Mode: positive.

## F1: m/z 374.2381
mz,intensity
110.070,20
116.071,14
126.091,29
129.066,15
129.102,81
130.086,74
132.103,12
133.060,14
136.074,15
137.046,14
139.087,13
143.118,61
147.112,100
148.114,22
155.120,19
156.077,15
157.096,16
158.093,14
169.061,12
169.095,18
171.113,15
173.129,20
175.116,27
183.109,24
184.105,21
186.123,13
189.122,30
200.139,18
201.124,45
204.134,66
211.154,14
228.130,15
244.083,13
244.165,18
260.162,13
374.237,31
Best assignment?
By mass alone: 132.103 C6H14NO2+, 116.071 C5H10NO2+. Formula: undetermined. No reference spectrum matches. Eluted at 0.4 min.

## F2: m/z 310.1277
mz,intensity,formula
91.053,9,C7H7+
95.047,7,
103.056,10,
110.073,9,
112.086,5,
116.070,7,C5H10NO2+
119.048,17,C8H7O+
120.080,42,
121.064,9,C8H9O+
123.044,34,C7H7O2+
124.045,7,
128.069,8,C6H10NO2+
130.050,10,C5H8NO3+
130.087,8,C6H12NO2+
136.075,100,C8H10NO+
137.058,5,C8H9O2+
137.080,6,
142.038,5,
147.044,35,C9H7O2+
147.111,6,
148.050,5,
158.094,5,
161.068,7,
165.054,56,C9H9O3+
166.060,6,
166.086,13,C9H12NO2+
177.106,6,
180.089,15,
182.081,17,C9H12NO3+
201.101,5,
202.085,25,C12H12NO2+
203.092,6,C9H15O5+
213.122,31,
214.123,5,
247.101,5,
248.091,5,C13H14NO4+
Which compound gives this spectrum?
Ion C15H20NO6+, likely [M+H]+ of C15H19NO6; structure open. Eluted at 0.6 min.
Structure candidates for C15H19NO6 [M+H]+, most likely first: O=C(O)CCCCC(=O)NC(Cc1ccc(O)cc1)C(=O)O (in silico), p=12%; CC(CCC(=O)O)C(=O)NC(Cc1ccc(O)cc1)C(=O)O, p=8%; COC(=O)CCC(=O)NC(Cc1ccc(O)cc1)C(=O)OC, p=3%; COC(=O)CC(C)C(=O)NC(Cc1ccc(O)cc1)C(=O)O, p=3%; something else, p=74%

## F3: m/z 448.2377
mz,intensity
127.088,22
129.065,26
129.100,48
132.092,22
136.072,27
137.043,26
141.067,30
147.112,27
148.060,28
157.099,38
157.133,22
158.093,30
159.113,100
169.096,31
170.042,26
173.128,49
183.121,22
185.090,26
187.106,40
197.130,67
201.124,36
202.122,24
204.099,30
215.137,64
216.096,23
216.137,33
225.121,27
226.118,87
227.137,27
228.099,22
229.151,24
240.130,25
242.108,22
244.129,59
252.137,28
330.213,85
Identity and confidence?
By mass alone: 147.112 C6H15N2O2+, 127.088 C6H11N2O+. Formula: undetermined. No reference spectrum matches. Eluted at 0.8 min.

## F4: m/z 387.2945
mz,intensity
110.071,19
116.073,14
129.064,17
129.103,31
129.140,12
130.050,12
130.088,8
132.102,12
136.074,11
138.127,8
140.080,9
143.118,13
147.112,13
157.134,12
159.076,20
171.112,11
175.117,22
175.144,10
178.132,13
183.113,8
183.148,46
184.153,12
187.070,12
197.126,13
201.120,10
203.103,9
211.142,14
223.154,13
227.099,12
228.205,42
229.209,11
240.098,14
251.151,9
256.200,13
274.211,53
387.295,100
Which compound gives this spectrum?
By mass alone: 157.134 C8H17N2O+, 147.112 C6H15N2O2+, 129.140 C7H17N2+. Formula candidates: C19H39N4O4+ (83% of fragment height). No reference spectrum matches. Eluted at 0.8 min.

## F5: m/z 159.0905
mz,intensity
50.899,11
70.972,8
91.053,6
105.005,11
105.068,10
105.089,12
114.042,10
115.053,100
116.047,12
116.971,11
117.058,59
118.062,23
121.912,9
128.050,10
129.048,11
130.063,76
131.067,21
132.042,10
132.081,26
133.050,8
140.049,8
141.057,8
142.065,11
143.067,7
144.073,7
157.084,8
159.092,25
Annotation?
Precursor loses NH3 to 142.065. By mass alone: 142.065 C10H8N+, 132.081 C9H10N+, 128.050 C9H6N+. Formula: undetermined. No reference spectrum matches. Eluted at 1.0 min.

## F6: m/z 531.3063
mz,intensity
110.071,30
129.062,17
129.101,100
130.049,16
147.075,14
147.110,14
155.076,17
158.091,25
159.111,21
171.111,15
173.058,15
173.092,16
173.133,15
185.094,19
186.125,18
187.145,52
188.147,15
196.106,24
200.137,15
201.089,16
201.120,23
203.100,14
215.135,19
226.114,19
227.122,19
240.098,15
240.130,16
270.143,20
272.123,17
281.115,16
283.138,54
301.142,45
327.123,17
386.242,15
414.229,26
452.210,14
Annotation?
By mass alone: 147.075 C5H11N2O3+. Formula: undetermined. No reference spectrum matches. Eluted at 1.2 min.

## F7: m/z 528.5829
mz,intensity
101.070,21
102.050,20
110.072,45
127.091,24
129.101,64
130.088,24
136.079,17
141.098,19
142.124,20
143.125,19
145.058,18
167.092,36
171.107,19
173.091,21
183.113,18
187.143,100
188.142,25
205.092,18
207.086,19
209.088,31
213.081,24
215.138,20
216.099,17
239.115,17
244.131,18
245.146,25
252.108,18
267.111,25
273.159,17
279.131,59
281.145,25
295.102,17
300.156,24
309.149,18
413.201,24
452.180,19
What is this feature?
By mass alone: 142.124 C8H16NO+, 101.070 C4H9N2O+. Formula: undetermined. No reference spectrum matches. Eluted at 1.3 min.

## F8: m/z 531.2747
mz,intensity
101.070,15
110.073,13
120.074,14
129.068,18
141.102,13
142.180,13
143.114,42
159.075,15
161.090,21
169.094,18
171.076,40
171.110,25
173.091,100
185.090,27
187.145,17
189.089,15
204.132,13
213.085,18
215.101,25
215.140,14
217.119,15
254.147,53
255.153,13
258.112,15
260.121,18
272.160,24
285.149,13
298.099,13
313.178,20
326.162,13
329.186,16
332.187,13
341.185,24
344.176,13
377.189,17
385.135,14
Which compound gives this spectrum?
By mass alone: 101.070 C4H9N2O+. Formula: undetermined. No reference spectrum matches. Eluted at 1.5 min.

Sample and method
Organism: Mus musculus
Mass spectrometer: maXis
Preparation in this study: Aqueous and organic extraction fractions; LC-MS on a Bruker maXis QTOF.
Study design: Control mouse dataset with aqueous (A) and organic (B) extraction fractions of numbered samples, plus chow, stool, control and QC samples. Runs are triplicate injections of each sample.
Extract: aqueous
Title: Mouse dataset
Tags: Mouse
